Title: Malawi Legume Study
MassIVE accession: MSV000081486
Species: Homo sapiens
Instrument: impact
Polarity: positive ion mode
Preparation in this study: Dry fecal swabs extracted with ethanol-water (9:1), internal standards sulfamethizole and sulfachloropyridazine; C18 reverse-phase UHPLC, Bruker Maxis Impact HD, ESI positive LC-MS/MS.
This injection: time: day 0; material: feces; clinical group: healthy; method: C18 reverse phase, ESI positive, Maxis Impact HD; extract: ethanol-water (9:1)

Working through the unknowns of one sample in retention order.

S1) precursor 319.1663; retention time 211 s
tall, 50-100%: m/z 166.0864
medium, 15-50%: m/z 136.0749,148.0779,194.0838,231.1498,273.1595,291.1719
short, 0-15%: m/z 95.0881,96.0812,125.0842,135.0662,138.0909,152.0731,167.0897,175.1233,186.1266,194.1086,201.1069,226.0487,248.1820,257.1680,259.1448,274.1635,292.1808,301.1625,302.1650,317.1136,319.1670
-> Neutral losses: CO to 291.1719, CH2O2 to 273.1595. Main product ions: 291.1719 C16H23N2O3+, 273.1595 C16H21N2O2+, 231.1498 C14H19N2O+, 166.0864 C9H12NO2+. C17H23N2O4+; most likely C17H22N2O4 as [M+H]+. No structure assigned.

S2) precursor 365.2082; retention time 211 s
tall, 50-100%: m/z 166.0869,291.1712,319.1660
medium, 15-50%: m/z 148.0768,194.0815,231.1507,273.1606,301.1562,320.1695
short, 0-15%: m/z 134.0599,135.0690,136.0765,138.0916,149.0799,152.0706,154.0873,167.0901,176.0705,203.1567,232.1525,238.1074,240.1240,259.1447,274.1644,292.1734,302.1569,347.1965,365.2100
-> Neutral losses: C2H6O to 319.1660. Peaks explained: 319.1660 C17H23N2O4+, 301.1562 C17H21N2O3+, 291.1712 C16H23N2O3+, 273.1606 C16H21N2O2+, 166.0869 C9H12NO2+, 148.0768 C9H10NO+. Best ion formula, uncertain: C19H29N2O5+.

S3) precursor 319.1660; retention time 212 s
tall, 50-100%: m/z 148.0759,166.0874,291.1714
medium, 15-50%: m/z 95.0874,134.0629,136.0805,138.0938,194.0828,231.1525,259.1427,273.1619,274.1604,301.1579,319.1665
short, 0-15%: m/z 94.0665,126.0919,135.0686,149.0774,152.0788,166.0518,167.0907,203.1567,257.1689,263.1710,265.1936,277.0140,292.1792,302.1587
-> Neutral losses: CO to 291.1714, CH2O2 to 273.1619. C17H23N2O4+; most likely C17H22N2O4 as [M+H]+. No structure assigned. This scan alone may not settle the call.
Structure candidates for C17H22N2O4 [M+H]+, most likely first: CCc1c(Cc2[nH]c(C(=O)O)c(C)c2CC)[nH]c(C(=O)O)c1C, p=0.22 | something else, p=0.78

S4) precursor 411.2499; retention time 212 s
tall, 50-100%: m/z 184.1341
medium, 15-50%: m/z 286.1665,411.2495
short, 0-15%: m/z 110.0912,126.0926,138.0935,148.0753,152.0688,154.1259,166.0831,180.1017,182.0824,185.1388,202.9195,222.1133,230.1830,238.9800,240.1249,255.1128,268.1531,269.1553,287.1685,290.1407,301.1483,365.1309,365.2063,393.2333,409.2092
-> C21H35N2O6+; most likely C21H34N2O6 as [M+H]+. No structure assigned. This scan alone may not settle the call.

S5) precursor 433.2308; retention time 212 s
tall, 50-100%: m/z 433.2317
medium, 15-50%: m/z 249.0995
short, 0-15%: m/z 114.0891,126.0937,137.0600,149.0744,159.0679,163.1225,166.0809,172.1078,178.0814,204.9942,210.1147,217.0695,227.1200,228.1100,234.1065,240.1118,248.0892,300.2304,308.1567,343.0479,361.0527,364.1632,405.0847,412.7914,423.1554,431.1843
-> Best ion formula, uncertain: C21H34N2NaO6+. This ion alone may not settle the call.

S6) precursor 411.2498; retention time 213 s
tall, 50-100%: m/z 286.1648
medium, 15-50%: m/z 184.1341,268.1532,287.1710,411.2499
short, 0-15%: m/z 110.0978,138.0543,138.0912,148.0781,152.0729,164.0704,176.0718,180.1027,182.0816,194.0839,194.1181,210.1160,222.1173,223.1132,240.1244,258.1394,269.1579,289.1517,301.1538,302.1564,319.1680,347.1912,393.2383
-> Best ion formula, uncertain: C21H35N2O6+.

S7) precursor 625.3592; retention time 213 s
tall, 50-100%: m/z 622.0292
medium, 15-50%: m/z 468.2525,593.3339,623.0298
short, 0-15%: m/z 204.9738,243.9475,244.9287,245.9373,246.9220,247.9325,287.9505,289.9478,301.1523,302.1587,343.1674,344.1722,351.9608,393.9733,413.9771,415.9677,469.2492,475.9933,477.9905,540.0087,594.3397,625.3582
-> Neutral losses: CH4O to 593.3339. Composition C34H49N4O7+; not identified further. This scan alone may not settle the call. Some main peaks are unassigned, so the spectrum may be mixed.

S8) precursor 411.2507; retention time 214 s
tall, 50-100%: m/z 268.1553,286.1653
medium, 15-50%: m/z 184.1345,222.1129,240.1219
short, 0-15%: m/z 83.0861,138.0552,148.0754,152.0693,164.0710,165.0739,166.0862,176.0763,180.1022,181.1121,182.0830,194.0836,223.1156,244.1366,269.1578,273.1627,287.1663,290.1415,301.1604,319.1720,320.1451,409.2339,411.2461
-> Best ion formula, uncertain: C21H35N2O6+.

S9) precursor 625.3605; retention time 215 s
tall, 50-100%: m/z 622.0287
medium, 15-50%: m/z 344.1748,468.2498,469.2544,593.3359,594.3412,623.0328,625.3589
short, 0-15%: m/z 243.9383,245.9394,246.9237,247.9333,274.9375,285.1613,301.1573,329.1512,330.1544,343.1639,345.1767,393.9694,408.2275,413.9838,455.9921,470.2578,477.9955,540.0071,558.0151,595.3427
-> Neutral losses: CH4O to 593.3359. Fragments: 593.3359 C33H45N4O6+, 344.1748 C22H22N3O+, 285.1613 C17H21N2O2+. C34H49N4O7+; most likely C34H48N4O7 as [M+H]+. No structure assigned. Class: Tetrapyrroles and derivatives.

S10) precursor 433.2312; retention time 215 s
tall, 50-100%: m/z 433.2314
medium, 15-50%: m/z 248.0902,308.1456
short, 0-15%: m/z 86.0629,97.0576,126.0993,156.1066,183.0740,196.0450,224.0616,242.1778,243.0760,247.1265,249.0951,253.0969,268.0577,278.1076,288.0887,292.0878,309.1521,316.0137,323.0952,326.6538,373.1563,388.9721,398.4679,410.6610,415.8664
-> Best ion formula, uncertain: C21H34N2NaO6+. This ion alone may not settle the call.

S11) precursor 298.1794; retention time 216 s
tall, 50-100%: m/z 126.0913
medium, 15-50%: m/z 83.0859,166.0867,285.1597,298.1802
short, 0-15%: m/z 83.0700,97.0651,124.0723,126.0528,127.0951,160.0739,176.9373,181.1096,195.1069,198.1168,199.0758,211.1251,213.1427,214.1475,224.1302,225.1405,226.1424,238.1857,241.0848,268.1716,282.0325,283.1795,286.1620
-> Best ion formula, uncertain: C19H24NO2+. This scan alone may not settle the call.

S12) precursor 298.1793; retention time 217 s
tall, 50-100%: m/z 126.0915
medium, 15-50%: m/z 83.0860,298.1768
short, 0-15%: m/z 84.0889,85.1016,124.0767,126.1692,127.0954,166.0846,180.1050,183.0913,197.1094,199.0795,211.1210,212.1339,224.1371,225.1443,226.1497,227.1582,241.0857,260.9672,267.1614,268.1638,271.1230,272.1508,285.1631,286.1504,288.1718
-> Best ion formula, uncertain: C19H24NO2+. This scan alone may not settle the call.

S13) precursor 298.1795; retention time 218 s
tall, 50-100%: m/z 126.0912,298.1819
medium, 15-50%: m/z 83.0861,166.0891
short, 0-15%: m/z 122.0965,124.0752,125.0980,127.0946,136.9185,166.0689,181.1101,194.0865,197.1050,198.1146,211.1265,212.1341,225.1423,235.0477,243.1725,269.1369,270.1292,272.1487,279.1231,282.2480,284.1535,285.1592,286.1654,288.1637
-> Best ion formula, uncertain: C19H24NO2+. This scan alone may not settle the call.

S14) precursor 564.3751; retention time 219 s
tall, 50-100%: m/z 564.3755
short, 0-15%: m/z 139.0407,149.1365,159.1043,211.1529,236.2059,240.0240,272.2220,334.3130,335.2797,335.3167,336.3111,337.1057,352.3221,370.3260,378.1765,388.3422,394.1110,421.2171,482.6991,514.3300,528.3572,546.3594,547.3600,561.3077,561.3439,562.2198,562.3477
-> Neutral losses: C6H8O6 to 388.3422. Best ion formula, uncertain: C28H54NO10+.
Structure candidates for C28H53NO10 [M+H]+, most likely first: CCCCC(C)C(O)C(CC(C)CC(O)CCCCC(O)CC(O)C(C)N)OC(=O)CC(CC(=O)O)C(=O)O, p=0.15 | CCCCC(C)C(OC(=O)CC(CC(=O)O)C(=O)O)C(O)CC(C)CC(O)CCCCC(O)CC(O)C(C)N, p=0.15 | CCCCC(C)C(O)C(CC(C)CC(O)CCCCCC(O)C(O)C(C)N)OC(=O)CC(CC(=O)O)C(=O)O, p=0.06 | something else, p=0.64

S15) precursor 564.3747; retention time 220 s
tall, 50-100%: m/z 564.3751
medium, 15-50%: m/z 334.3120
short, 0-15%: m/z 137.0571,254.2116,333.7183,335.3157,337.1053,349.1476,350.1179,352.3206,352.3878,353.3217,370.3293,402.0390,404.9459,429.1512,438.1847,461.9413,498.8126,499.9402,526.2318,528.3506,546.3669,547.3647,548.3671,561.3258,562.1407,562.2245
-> Neutral losses: H2O to 546.3669, 2 H2O to 528.3506. Best ion formula, uncertain: C28H54NO10+.

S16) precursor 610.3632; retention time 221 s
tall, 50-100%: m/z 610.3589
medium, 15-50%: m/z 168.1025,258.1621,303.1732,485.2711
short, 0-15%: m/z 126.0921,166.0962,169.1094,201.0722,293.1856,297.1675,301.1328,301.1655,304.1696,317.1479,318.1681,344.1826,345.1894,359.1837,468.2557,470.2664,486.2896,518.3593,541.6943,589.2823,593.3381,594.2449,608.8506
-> Neutral losses: NH3 to 593.3381. Fragments with one fitting formula: 126.0921 C7H12NO+. Candidate ion formulas, none certain: C28H57N3O7PS+, score 0.14.

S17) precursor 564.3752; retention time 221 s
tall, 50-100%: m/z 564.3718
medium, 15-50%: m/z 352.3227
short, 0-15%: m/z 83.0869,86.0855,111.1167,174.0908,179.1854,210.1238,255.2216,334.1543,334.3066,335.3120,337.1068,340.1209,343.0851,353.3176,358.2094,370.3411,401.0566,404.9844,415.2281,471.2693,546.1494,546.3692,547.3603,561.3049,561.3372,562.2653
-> Best ion formula, uncertain: C28H54NO10+. This scan alone may not settle the call.

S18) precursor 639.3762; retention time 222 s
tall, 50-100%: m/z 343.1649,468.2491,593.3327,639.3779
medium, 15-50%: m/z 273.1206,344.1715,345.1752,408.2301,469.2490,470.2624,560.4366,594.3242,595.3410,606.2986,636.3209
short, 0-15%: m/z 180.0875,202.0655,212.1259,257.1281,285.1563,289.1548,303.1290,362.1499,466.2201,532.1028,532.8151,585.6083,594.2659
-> Neutral losses: C2H6O to 593.3327. C35H51N4O7+; most likely C35H50N4O7 as [M+H]+. No structure assigned. Class: Tetrapyrroles and derivatives. This scan alone may not settle the call.

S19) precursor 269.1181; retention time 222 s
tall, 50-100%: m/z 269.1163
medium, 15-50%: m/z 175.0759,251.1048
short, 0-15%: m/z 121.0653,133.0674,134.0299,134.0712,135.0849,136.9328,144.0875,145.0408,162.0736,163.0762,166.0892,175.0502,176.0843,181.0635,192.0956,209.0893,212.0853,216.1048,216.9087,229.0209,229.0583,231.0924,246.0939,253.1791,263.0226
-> Fragments: 251.1048 C17H15O2+, 175.0759 C11H11O2+, 163.0762 C10H11O2+. C17H17O3+; most likely C17H16O3 as [M+H]+. No structure assigned.
